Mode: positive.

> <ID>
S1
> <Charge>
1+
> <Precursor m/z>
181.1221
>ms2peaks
55.0547 / 21 C4H7+, 56.9653 / 84, 67.0546 / 18 C5H7+, 69.0702 / 17 C5H9+, 79.0544 / 52 C6H7+, 81.0700 / 28 C6H9+
83.0857 / 15 C6H11+ (C5H6O2 lost), 91.0542 / 11 C7H7+ (C4H10O2 lost), 93.0699 / 59 C7H9+ (C4H8O2 lost), 95.0492 / 27 C6H7O+ (C5H10O lost), 95.0855 / 65 C7H11+ (C4H6O2 lost), 97.9914 / 39
99.0439 / 17 C5H7O2+ (C6H10 lost), 105.0336 / 100, 106.0369 / 12, 107.0492 / 16 C7H7O+ (C4H10O lost), 107.0855 / 43 C8H11+ (C3H6O2 lost), 111.9686 / 11
116.0019 / 24, 116.9723 / 11, 117.0699 / 12 C9H9+ (C2H8O2 lost), 119.0856 / 13 C9H11+ (C2H6O2 lost), 121.0649 / 20 C8H9O+ (C3H8O lost), 121.1012 / 75 C9H13+ (C2H4O2 lost)
123.0441 / 54 C7H7O2+ (C4H10 lost), 123.0804 / 50 C8H11O+ (C3H6O lost), 125.0232 / 15, 135.0804 / 39 C9H11O+ (C2H6O lost), 135.1167 / 72 C10H15+ (CH2O2 lost), 139.0754 / 11 C8H11O2+ (C3H6 lost)
145.1012 / 41 C11H13+ (2 H2O lost), 150.0621 / 17, 163.0754 / 40, 163.1118 / 87 C11H15O+ (H2O lost), 164.1156 / 11, 181.1220 / 38 C11H17O2+ (precursor)
Call: Ion formula C11H17O2+; adduct and structure open. Retention 162 s.

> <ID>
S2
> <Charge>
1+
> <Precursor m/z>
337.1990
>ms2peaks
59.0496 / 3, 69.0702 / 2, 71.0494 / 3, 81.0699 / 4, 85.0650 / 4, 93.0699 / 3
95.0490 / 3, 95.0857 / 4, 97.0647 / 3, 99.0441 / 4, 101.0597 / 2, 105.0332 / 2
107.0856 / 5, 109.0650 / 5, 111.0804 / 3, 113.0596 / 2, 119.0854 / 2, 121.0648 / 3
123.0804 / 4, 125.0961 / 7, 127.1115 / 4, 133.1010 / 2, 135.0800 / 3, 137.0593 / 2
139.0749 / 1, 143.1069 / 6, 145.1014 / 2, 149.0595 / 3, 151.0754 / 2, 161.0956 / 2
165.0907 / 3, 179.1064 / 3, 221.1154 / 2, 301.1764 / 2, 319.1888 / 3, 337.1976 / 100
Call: Formula candidates: C19H29O5+ (score 0.81, explains 100%). If C19H29O5+: main product ions: 319.1888 C19H27O4+, 179.1064 C11H15O2+, 165.0907 C10H13O2+, 161.0956 C11H13O+, 151.0754 C9H11O2+, 149.0595 C9H9O2+, 145.1014 C11H13+, 143.1069 C8H15O2+, 139.0749 C8H11O2+, 137.0593 C8H9O2+, 135.0800 C9H11O+, 133.1010 C10H13+, 127.1115 C8H15O+, 125.0961 C8H13O+, 123.0804 C8H11O+, 121.0648 C8H9O+, 119.0854 C9H11+, 113.0596 C6H9O2+, 111.0804 C7H11O+, 109.0650 C7H9O+, 107.0856 C8H11+, 105.0332 C7H5O+, 101.0597 C5H9O2+, 99.0441 C5H7O2+, 97.0647 C6H9O+, 95.0857 C7H11+, 95.0490 C6H7O+, 93.0699 C7H9+, 85.0650 C5H9O+, 81.0699 C6H9+, 71.0494 C4H7O+, 69.0702 C5H9+, 59.0496 C3H7O+. Precursor loses H2O to 319.1888, 2 H2O to 301.1764. Retention 163 s.

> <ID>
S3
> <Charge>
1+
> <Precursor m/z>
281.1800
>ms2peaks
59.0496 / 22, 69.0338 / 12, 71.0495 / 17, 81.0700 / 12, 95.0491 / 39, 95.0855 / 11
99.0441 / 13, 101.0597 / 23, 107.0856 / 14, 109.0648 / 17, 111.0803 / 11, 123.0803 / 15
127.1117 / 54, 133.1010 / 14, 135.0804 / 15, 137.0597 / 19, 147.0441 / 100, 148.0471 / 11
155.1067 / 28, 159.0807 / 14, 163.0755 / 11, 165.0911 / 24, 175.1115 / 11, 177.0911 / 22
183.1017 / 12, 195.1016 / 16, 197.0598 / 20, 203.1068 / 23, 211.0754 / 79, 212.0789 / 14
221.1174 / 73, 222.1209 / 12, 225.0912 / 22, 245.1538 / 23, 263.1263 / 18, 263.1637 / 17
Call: Fragments with one fitting formula: 133.1010 C10H13+, 107.0856 C8H11+, 95.0855 C7H11+, 81.0700 C6H9+, 59.0496 C3H7O+. Retention 162 s.

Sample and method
Organism or sample type: Homo sapiens
Acquired on: Q Exactive
Material: oral cavity swab
Time: day 5
Extract: ethanol-water (9:1)
Method: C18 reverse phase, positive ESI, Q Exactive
